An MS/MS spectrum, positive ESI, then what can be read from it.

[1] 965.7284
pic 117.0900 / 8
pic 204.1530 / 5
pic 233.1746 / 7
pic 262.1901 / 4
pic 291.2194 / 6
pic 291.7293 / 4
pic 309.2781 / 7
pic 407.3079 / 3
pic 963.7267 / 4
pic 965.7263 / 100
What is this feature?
Low-mass fragments fit 117.0900 C6H13O2+. Formula: undetermined. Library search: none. Eluted at 13.0 min.

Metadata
Study organism: Sediment community
Acquired on: maXis
Method: maXis
Material: sediment extract
Extract: ethyl acetate
Dataset: Standards and Controls Relating to Belizean Sediment Metabolome Analysis
Repository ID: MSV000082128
